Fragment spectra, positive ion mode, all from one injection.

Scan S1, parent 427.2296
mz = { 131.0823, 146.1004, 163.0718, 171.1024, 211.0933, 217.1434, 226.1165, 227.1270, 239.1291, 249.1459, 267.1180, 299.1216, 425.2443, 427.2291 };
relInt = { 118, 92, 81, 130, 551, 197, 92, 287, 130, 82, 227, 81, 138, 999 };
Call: Best ion formula, uncertain: C20H36NaO8+. Another ion of the same compound would help confirm this. RT 4.2 min.

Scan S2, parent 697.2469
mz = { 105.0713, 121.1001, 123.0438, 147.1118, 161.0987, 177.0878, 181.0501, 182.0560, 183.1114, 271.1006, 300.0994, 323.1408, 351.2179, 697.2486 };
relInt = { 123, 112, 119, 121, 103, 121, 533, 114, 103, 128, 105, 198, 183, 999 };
ion = ["", "C9H13+", "C7H7O2+", "", "", "C9H14NaO2+", "C9H9O4+", "", "", "C9H19O9+", "C17H16O5+•", "", "C20H31O5+", "C34H42NaO14+ (precursor)"]
Call: Best ion formula, uncertain: C34H42NaO14+. Another ion of the same compound would help confirm this. RT 3.7 min.

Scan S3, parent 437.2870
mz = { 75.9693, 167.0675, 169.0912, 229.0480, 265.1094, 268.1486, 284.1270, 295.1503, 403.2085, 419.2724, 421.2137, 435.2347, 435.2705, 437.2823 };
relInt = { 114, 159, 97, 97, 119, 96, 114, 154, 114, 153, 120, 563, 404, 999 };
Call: No confident match or formula. RT 3.9 min.

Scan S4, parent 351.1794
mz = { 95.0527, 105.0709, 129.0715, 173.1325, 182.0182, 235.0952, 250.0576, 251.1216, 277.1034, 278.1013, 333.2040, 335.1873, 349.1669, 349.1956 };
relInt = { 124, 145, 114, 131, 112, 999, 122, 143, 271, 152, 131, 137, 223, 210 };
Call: Best ion formula, uncertain: C19H27O6+. RT 3.6 min.

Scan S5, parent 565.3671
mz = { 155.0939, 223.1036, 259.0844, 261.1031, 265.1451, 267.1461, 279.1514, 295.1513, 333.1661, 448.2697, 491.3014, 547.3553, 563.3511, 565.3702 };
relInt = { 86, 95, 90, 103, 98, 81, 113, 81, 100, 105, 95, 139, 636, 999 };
ion = ["", "C12H17NOS+•", "C14H13NO4+•", "C17H13N2O+", "C12H25O4S+", "C14H21NO4+•", "C15H23N2OS+", "C20H23S+", "", "", "", "C31H51N2O4S+", "", "C31H53N2O5S+ (precursor)"]
Call: Best ion formula, uncertain: C31H53N2O5S+. RT 4.3 min.

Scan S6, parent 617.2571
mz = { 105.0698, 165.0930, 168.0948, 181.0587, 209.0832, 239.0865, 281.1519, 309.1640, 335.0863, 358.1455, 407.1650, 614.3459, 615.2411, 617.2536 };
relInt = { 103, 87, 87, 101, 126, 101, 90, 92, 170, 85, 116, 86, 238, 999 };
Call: Best ion formula, uncertain: C30H42NaO12+. RT 3.8 min.

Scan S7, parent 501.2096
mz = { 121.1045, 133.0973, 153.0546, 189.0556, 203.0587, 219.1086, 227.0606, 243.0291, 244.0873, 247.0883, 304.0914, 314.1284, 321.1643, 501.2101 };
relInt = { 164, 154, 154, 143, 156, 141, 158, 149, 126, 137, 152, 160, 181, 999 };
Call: Composition C25H34NaO9+; not identified further. Another ion of the same compound would help confirm this. RT 3.4 min.

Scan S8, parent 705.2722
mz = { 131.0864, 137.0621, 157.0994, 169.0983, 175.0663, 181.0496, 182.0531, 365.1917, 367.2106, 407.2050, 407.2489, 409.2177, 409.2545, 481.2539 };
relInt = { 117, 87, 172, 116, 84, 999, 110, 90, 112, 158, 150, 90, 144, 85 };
ion = ["C10H11+", "", "", "", "", "C9H9O4+", "", "C27H25O+", "C20H31O6+", "C22H31O7+", "", "", "C30H33O+", ""]
Call: Likely formula C35H44O15 ([M+H]+, ion C35H45O15+). A better scan would help confirm this. RT 3.7 min.
Structure candidates for C35H44O15 [M+H]+, most likely first: COc1cc(CC(CO)C(CO)Cc2ccc(OC3OC(COC(=O)c4cc(OC)c(O)c(OC)c4)C(O)C(O)C3O)c(OC)c2)ccc1O (in silico) 0.13 | other 0.87

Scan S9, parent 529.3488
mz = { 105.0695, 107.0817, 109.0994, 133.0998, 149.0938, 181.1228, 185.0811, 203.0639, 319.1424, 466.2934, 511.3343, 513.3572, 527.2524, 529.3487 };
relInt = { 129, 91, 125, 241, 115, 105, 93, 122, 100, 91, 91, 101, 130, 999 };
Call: Best ion formula, uncertain: C30H50NaO6+. RT 4.6 min.

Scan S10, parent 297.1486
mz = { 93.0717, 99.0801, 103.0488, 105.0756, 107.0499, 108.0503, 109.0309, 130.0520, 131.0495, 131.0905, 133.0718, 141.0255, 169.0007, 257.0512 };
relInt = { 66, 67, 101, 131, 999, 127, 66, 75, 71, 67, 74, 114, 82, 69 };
ion = ["", "C6H11O+", "", "", "C7H7O+", "", "", "", "C9H7O+", "", "", "", "", ""]
Call: Likely formula C19H20O3 ([M+H]+, ion C19H21O3+). RT 4.5 min.

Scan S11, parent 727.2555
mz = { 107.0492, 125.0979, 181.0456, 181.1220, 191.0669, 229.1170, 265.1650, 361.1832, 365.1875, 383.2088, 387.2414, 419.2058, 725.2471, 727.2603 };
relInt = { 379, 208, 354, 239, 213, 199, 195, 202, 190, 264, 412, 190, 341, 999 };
ion = ["C7H7O+", "", "", "C11H17O2+", "C9H12NaO3+", "", "C12H25O6+", "", "", "C20H31O7+", "", "", "", "C35H44NaO15+ (precursor)"]
Call: Likely formula C35H44O15 ([M+Na]+, ion C35H44NaO15+). Class: Lignan glycosides. Another ion of the same compound would help confirm this. RT 3.7 min.

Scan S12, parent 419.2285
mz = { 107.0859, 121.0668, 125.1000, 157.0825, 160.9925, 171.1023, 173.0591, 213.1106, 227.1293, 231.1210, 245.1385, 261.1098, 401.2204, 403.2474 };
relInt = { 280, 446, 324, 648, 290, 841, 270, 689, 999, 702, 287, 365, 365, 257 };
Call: Fragments with one fitting formula: 171.1023 C9H15O3+, 107.0859 C8H11+. RT 4.2 min.

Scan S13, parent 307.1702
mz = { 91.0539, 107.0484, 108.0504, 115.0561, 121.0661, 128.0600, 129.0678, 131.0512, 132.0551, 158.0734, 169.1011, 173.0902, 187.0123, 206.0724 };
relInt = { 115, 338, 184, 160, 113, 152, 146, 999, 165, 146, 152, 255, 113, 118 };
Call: Fragments with one fitting formula: 169.1011 C13H13+, 91.0539 C7H7+. RT 3.8 min.

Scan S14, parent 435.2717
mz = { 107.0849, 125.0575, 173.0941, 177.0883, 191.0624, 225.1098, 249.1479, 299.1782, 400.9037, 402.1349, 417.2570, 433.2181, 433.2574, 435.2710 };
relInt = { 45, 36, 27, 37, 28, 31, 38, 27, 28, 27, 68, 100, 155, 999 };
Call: Fragments with one fitting formula: 107.0849 C8H11+. RT 4.5 min.

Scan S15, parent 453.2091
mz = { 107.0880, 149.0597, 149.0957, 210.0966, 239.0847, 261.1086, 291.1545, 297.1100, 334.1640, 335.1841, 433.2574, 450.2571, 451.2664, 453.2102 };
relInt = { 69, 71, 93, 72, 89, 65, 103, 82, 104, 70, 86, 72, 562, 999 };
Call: Precursor loses C6H10O5 to 291.1545. RT 4.2 min.

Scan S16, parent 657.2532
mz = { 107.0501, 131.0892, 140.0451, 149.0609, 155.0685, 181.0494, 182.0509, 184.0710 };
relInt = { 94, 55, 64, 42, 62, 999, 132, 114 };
ion = ["C7H7O+", "", "", "", "", "C9H9O4+", "", ""]
Call: Best ion formula, uncertain: C34H41O13+. RT 3.9 min.

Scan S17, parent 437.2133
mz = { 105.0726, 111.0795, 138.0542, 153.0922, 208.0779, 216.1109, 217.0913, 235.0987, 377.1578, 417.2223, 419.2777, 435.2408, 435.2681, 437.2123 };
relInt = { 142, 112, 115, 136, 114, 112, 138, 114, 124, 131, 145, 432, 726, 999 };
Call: Unassigned. RT 4.3 min.

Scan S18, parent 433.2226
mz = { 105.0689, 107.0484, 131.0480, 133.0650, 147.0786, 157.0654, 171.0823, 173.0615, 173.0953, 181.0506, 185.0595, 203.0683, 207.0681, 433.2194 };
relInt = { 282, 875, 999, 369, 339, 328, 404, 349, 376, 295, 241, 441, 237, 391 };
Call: Composition C24H33O7+; not identified further. RT 3.8 min.

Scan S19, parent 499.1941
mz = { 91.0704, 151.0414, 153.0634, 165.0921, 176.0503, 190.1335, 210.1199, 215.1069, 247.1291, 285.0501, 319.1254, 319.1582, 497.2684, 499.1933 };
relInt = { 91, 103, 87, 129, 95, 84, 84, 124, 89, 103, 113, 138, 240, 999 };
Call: Composition C25H32NaO9+; not identified further. Another ion of the same compound would help confirm this. RT 3.5 min.

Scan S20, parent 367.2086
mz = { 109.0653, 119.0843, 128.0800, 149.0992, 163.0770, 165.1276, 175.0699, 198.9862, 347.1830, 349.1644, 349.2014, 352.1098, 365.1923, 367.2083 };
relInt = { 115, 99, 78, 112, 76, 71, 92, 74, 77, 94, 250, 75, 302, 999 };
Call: Best ion formula, uncertain: C18H32NaO6+. RT 3.4 min.

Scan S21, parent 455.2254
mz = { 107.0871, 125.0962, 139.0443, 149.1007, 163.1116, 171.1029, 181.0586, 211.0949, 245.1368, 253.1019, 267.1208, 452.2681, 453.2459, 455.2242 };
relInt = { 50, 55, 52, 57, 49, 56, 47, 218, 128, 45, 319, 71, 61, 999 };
ion = ["", "C8H13O+", "", "", "C11H15O+", "", "", "C9H16NaO4+", "", "", "", "", "", "C21H36NaO9+ (precursor)"]
Call: Best ion formula, uncertain: C21H36NaO9+. RT 4.4 min.

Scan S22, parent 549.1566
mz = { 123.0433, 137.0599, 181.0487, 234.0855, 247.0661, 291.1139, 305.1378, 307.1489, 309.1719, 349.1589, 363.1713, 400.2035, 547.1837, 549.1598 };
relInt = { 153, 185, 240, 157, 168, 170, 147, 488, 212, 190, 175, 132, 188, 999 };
ion = ["C7H7O2+", "C8H9O2+", "C9H9O4+", "C11H15NaO4+•", "C6H15O10+", "", "C17H21O5+", "", "", "", "", "", "", "C24H30NaO13+ (precursor)"]
Call: Best ion formula, uncertain: C24H30NaO13+. A better scan would help confirm this. RT 3.5 min.

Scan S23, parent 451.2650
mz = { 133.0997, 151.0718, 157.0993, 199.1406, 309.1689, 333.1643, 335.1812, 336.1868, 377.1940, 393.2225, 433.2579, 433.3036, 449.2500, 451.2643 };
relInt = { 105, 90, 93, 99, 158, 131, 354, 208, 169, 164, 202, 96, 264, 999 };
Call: Tentative formulas, best first: C20H39N2O9+ (72% of fragment height). RT 4.1 min.

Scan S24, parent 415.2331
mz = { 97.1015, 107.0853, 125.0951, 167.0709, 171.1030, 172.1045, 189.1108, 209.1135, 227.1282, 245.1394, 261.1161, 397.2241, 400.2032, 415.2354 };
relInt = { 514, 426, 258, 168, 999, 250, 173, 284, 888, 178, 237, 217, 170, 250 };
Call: Best ion formula, uncertain: C21H35O8+. RT 4.4 min.

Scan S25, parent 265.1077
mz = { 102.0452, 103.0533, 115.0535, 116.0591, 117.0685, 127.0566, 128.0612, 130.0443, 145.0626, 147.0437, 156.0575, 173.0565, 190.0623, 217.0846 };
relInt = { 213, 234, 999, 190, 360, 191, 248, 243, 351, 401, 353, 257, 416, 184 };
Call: Fragments with one fitting formula: 115.0535 C9H7+. RT 3.8 min.

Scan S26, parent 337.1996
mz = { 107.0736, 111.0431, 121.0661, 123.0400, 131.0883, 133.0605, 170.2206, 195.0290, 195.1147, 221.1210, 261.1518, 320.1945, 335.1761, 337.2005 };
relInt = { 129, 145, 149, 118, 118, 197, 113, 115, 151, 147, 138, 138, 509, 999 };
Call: Unknown. RT 3.8 min.

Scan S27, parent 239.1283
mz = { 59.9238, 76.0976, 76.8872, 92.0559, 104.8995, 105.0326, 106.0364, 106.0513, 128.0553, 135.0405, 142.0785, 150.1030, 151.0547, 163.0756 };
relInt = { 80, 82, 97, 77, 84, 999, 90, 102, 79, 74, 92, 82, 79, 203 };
ion = ["", "", "", "", "", "C7H5O+", "", "", "", "", "", "", "C12H7+", "C10H11O2+"]
Call: Likely formula C13H18O4 ([M+H]+, ion C13H19O4+). Class: Benzene and substituted derivatives. RT 4.3 min.

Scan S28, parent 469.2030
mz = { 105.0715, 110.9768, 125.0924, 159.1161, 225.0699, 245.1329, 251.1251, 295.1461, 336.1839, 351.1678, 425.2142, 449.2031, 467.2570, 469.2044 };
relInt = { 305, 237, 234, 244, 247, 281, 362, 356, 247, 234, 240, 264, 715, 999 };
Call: Precursor loses CO2 to 425.2142. Fragments with one fitting formula: 159.1161 C12H15+. RT 4.0 min.

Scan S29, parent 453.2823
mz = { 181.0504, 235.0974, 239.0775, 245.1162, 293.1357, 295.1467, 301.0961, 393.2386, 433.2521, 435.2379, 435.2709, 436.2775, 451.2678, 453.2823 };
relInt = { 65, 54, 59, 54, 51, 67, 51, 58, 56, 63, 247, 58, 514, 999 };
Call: Precursor loses H2O to 435.2709. RT 3.7 min.

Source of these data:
Source given for the study: Homo sapiens
Mass spectrometer: maXis
Study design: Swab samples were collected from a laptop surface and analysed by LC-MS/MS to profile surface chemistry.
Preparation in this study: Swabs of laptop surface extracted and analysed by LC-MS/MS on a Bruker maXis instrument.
Setting: laptop surface
Material: laptop surface swab
Project: laptop v3
Accession: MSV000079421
